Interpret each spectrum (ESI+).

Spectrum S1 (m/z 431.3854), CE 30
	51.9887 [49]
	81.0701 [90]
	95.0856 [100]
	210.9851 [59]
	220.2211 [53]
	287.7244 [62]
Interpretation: Tentative composition C24H51N2O4+. A better scan would help confirm this. Much of the strong signal is not assigned to this ion. Retention time: 831 s.

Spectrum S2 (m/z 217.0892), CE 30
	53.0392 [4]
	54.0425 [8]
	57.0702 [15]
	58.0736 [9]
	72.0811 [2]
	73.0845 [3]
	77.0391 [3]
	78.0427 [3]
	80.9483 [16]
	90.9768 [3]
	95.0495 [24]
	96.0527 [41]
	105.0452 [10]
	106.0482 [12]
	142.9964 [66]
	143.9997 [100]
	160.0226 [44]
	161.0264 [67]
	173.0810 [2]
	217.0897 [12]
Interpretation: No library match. No confident formula. Neutral losses: C4H8 to 161.0264. Small ions: 95.0495 C6H7O+, 57.0702 C4H9+. Retention time: 832 s.

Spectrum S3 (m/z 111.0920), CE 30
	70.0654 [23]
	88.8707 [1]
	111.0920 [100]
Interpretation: The ion is C6H11N2+. A better scan would help confirm this. Retention time: 834 s.
Annotated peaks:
70.0654 C4H8N+ loss of C2H3N
111.0920 C6H11N2+ (precursor)

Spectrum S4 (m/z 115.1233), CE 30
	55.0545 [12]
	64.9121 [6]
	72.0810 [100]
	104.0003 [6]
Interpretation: C6H15N2+; most likely C6H14N2 as [M+H]+. No structure assigned. Retention time: 834 s.
Annotated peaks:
55.0545 C4H7+ loss of C2H8N2
72.0810 C4H10N+ loss of C2H5N

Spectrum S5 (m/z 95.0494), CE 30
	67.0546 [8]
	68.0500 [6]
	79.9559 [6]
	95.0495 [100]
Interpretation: Tentative composition C6H7O+. Retention time: 830 s.

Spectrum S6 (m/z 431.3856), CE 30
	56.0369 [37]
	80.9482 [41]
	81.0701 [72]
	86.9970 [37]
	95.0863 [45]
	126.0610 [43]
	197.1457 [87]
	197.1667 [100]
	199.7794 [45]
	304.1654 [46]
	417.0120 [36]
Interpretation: Tentative composition C24H51N2O4+. A better scan would help confirm this. Much of the strong signal is not assigned to this ion. Retention time: 834 s.

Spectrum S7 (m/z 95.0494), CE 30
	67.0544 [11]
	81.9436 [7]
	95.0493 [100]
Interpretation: The ion is C6H7O+. A better scan would help confirm this. Retention time: 833 s.
Annotated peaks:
67.0544 C5H7+ loss of CO
95.0493 C6H7O+ (precursor)
Structure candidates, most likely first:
2-(2-methylidenecyclopropylidene)acetaldehyde, C=C1CC1=CC=O as [M+H]+ 0.11
5-Methylfurfuryl alcohol, Cc1ccc(CO)o1 as [M+H-H2O]+ 0.04
not listed 0.85

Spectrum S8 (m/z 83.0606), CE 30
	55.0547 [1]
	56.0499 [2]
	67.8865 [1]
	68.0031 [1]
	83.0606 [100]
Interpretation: C4H7N2+; most likely C4H6N2 as [M+H]+. No structure assigned. Retention time: 834 s.
Annotated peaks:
56.0499 C3H6N+ loss of HCN
83.0606 C4H7N2+ (precursor)
Structure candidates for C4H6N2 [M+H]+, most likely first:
Fomepizole, Cc1cn[nH]c1 0.33
1-Methylimidazole, Cn1ccnc1 0.08
4-methylimidazole, Cc1cnc[nH]1 0.06
not listed 0.53

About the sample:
Source: Homo sapiens
Mass spectrometer: Thermo Q Exactive Plus Orbitrap
This injection: material: jejunum lumen supernatant; method: HILIC, positive mode; time: time point 14; factor: Time point 14
Title: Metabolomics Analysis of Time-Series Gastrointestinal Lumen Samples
